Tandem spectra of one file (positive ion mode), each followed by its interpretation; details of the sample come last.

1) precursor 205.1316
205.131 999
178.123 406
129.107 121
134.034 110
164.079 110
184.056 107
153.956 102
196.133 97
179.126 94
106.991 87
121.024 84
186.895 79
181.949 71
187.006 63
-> Ion formula C10H18N2NaO+; adduct and structure open. This ion alone may not settle the call. RT = 1.5 min

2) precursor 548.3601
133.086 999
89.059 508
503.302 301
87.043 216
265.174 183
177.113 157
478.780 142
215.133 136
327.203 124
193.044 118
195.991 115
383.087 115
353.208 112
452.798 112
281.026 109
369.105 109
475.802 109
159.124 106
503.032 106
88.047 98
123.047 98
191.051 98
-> Precursor loses C2H7N to 503.302. Small ions: 89.059 C4H9O2+, 87.043 C4H7O2+. Commonly read as 89.059 (polyethylene glycol unit), though other structures fit. RT = 1.8 min

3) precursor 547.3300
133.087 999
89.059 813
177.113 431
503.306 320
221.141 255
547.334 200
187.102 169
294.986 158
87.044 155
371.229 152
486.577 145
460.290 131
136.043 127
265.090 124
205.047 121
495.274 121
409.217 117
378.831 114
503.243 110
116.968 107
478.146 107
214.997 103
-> [M+H]+ of C24H50O13, probably dodecaethylene glycol, OCCOCCOCCOCCOCCOCCOCCOCCOCCOCCOCCOCCO. RT = 1.9 min.
Ranked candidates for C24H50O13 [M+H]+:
  dodecaethylene glycol, OCCOCCOCCOCCOCCOCCOCCOCCOCCOCCOCCOCCO: 82%
  other: 18%
Peak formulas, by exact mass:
  m/z 547.334 C24H51O13+ precursor
  m/z 503.306 C22H47O12+ (C2H4O lost)
  m/z 371.229 C16H35O9+ from *OCCOCCOCCOCCOCCOCCOCCOCCO
  m/z 265.090 C10H17O8+
  m/z 177.113 C8H17O4+ from *CCOCCOCCOCCO
  m/z 133.087 C6H13O3+ from *CCOCCOCCO
  m/z 89.059 C4H9O2+ from *CCOCCO
  m/z 87.044 C4H7O2+

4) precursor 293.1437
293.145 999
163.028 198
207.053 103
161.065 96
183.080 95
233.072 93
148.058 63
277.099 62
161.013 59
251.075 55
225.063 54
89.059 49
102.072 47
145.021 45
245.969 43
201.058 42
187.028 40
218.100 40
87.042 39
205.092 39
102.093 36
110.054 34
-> Small ions: 102.093 C5H12NO+, 89.059 C4H9O2+. Commonly read as 89.059 (polyethylene glycol unit), though other structures fit. RT = 2.2 min

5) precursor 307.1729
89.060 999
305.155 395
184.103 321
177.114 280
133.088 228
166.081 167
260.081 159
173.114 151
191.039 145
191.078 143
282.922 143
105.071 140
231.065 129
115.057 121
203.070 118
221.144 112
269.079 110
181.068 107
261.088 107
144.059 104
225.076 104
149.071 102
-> Ion formula probably C14H27O7+. This scan alone may not settle the call. Much of the strong signal is not assigned to this ion. RT = 2.3 min

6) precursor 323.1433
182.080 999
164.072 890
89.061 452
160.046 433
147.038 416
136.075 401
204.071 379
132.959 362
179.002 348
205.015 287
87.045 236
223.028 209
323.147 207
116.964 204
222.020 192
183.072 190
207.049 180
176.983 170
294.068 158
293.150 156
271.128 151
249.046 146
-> Small ions: 89.061 C4H9O2+, 87.045 C4H7O2+. Commonly read as 89.061 (polyethylene glycol unit), though other structures fit. Formula candidates: C16H23N2O3S+, score 0.14. RT = 2.4 min

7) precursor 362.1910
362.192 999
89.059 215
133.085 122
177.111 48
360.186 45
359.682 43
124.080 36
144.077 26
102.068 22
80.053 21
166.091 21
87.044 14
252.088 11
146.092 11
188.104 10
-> Small ions: 146.092 C5H12N3O2+, 89.059 C4H9O2+, 87.044 C4H7O2+. Commonly read as 89.059 (polyethylene glycol unit), though other structures fit. RT = 2.4 min

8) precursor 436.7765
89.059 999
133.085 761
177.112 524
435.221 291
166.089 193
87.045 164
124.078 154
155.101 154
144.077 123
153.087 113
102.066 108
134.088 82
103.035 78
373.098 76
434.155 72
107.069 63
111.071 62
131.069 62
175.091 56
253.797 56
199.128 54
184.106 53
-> Small ions: 107.069 C4H11O3+, 89.059 C4H9O2+, 87.045 C4H7O2+. Commonly read as 89.059 (polyethylene glycol unit), though other structures fit. RT = 2.6 min

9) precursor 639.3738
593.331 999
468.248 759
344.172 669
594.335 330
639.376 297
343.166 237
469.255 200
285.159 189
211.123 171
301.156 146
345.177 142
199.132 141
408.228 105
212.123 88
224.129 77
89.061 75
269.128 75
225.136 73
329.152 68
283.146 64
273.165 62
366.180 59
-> Ion formula probably C35H51N4O7+. This scan alone may not settle the call. RT = 2.9 min.
Peak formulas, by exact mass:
  m/z 639.376 C35H51N4O7+ precursor
  m/z 593.331 C33H45N4O6+ (C2H6O lost)
  m/z 469.255 C28H37O6+
  m/z 468.248 C26H34N3O5+
  m/z 408.228 C24H30N3O3+
  m/z 366.180 C21H24N3O3+
  m/z 344.172 C16H26NO7+
  m/z 343.166 C19H23N2O4+
  m/z 301.156 C17H21N2O3+
  m/z 285.159 C17H21N2O2+
  m/z 273.165 C21H21+
  m/z 269.128 C16H17N2O2+
  m/z 224.129 C12H18NO3+
  m/z 212.123 C6H18N3O5+
  m/z 211.123 C14H15N2+
  m/z 199.132 C11H19O3+

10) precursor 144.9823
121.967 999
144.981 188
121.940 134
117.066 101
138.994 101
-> Ion formula probably C2H7ClO3P+. Much of the strong signal is not assigned to this ion. RT = 3.0 min

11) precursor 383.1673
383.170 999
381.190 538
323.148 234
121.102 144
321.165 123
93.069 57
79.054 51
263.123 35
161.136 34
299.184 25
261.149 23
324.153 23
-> Ion C17H28NaO8+, likely [M+Na]+ of C17H28O8; structure open. Class: Carboxylic acids and derivatives. RT = 3.1 min.
Ranked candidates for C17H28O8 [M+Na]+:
  4,6,8-triacetyloxynonan-2-yl acetate, CC(=O)OC(C)CC(CC(CC(C)OC(C)=O)OC(C)=O)OC(C)=O: 25%
  [5-acetyloxy-3,3-bis(2-acetyloxyethyl)pentyl] acetate, CC(=O)OCCC(CCOC(C)=O)(CCOC(C)=O)CCOC(C)=O: 23%
  [(2R,3R,4R,5S)-3,4,5-triacetyloxynonan-2-yl] acetate, CCCCC(OC(C)=O)C(OC(C)=O)C(OC(C)=O)C(C)OC(C)=O: 8%
  other: 44%
Peak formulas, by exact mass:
  m/z 383.170 C17H28NaO8+ precursor
  m/z 323.148 C15H24NaO6+ (C2H4O2 lost)
  m/z 321.165 C16H26NaO5+ (CH2O3 lost)
  m/z 261.149 C16H21O3+
  m/z 121.102 C9H13+
  m/z 79.054 C6H7+

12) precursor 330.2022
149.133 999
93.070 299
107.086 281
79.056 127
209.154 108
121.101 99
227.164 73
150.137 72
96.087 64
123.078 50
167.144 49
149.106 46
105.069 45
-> Ion formula probably C17H29O6+. What was isolated is the M+1 isotope of that ion. RT = 3.4 min

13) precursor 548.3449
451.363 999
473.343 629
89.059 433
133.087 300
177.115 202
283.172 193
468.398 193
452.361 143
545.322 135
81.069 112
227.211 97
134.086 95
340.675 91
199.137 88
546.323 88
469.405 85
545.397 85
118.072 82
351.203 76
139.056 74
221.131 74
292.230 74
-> Small ions: 89.059 C4H9O2+. Commonly read as 89.059 (polyethylene glycol unit), though other structures fit. RT = 3.7 min

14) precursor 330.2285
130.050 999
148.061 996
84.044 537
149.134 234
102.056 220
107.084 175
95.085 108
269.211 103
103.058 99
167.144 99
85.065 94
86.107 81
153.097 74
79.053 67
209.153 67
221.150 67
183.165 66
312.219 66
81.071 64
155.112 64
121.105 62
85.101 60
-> Tentatively glutamate dodecanoic acid, CCCCCCCCCCCC(=O)NC(CCC(=O)O)C(=O)O or a related isomer (C17H31NO5, [M+H]+). Class: Carboxylic acids and derivatives. RT = 3.7 min.
Ranked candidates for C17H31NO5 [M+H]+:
  glutamate dodecanoic acid, CCCCCCCCCCCC(=O)NC(CCC(=O)O)C(=O)O: 70%
  other: 30%
Peak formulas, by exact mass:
  m/z 312.219 C17H30NO4+ (H2O lost)
  m/z 269.211 C16H29O3+ (CH3NO2 lost)
  m/z 209.153 C13H21O2+
  m/z 167.144 C11H19O+
  m/z 149.134 C11H17+
  m/z 148.061 C5H10NO4+
  m/z 130.050 C5H8NO3+
  m/z 102.056 C4H8NO2+
  m/z 95.085 C7H11+
  m/z 85.101 C6H13+
  m/z 85.065 C5H9O+
  m/z 84.044 C4H6NO+
  m/z 81.071 C6H9+
  m/z 79.053 C6H7+

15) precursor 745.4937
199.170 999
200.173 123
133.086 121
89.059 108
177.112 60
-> [M+H]+ of C36H72O15; best candidate, uncertain: CCCCCCCCCC(=O)OCCOCCOCCOCCOCCOCCOCCOCCOCCOCCOCCOCCOCCO. Class: Fatty Acyls. RT = 3.8 min.
Ranked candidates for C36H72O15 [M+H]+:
  CCCCCCCCCC(=O)OCCOCCOCCOCCOCCOCCOCCOCCOCCOCCOCCOCCOCCO: 68%
  other: 32%
Peak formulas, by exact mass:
  m/z 199.170 C12H23O2+
  m/z 177.112 C8H17O4+
  m/z 133.086 C6H13O3+
  m/z 89.059 C4H9O2+

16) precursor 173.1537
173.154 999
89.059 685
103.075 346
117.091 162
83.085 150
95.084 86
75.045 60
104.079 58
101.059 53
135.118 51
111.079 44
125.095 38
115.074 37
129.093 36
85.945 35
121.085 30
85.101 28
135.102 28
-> [M+H]+ of C10H20O2; best candidate, uncertain: Capric acid, CCCCCCCCCC(=O)O. Class: Fatty Acyls. RT = 4.1 min.
Ranked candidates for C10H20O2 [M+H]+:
  Capric acid, CCCCCCCCCC(=O)O: 60%
  other: 40%
Peak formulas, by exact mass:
  m/z 173.154 C10H21O2+ precursor
  m/z 125.095 C8H13O+ (C2H8O lost)
  m/z 117.091 C6H13O2+ (C4H8 lost)
  m/z 115.074 C6H11O2+ (C4H10 lost)
  m/z 111.079 C7H11O+ (C3H10O lost)
  m/z 103.075 C5H11O2+ (C5H10 lost)
  m/z 101.059 C5H9O2+ (C5H12 lost)
  m/z 85.101 C6H13+ (C4H8O2 lost)
  m/z 83.085 C6H11+ (C4H10O2 lost)
  m/z 75.045 C3H7O2+ (C7H14 lost)

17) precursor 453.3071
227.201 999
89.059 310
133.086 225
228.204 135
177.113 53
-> Formula candidates: C22H45O9+, score 0.54. If right, neutral C22H44O9, [M+H]+. If C22H45O9+: assigned ions: 227.201 C14H27O2+, 177.113 C8H17O4+, 133.086 C6H13O3+, 89.059 C4H9O2+. RT = 4.3 min

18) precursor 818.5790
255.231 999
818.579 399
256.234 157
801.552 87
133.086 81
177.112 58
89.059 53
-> [M+NH4]+ of C40H80O15; probably CCCCCCCCCCCCCC(=O)OCCOCCOCCOCCOCCOCCOCCOCCOCCOCCOCCOCCOCCO or a near isomer. Class: Fatty Acyls. RT = 4.9 min.
Ranked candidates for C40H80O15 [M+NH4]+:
  CCCCCCCCCCCCCC(=O)OCCOCCOCCOCCOCCOCCOCCOCCOCCOCCOCCOCCOCCO: 78%
  other: 22%
Peak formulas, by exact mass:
  m/z 818.579 C40H84NO15+ precursor
  m/z 801.552 C40H81O15+ (NH3 lost)
  m/z 255.231 C16H31O2+
  m/z 177.112 C8H17O4+
  m/z 133.086 C6H13O3+
  m/z 89.059 C4H9O2+

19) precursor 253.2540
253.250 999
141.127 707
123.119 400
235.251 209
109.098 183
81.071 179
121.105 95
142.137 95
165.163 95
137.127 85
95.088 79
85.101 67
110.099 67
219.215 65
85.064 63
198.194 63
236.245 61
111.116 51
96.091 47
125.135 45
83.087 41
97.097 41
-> Small ions: 85.101 C6H13+, 83.087 C6H11+, 81.071 C6H9+. RT = 5.2 min

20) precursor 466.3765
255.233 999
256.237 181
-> Tentatively CCCCCCCCCCCCCC(=O)OCCOCCOCCOCCOCCO or a related isomer (C24H48O7, [M+NH4]+). Class: Fatty Acyls. RT = 5.3 min.
Ranked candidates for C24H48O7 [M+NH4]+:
  CCCCCCCCCCCCCC(=O)OCCOCCOCCOCCOCCO: 67%
  other: 33%
Peak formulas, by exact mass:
  m/z 255.233 C16H31O2+

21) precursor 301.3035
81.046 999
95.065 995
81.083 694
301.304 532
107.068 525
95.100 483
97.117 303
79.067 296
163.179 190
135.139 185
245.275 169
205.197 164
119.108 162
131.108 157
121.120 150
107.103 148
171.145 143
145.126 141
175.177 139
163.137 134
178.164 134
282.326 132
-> Not annotated. RT = 5.7 min

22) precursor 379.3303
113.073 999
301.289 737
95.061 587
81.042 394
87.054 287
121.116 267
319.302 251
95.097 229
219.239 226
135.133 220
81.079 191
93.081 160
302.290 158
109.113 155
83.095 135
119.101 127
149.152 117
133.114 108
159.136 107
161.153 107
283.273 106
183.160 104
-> Small ions: 161.153 C9H21O2+, 95.061 C5H7N2+, 87.054 C3H7N2O+. RT = 5.7 min

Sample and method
Species: Homo sapiens
Instrument: maXis
Method: maXis QTOF LC-MS
Project: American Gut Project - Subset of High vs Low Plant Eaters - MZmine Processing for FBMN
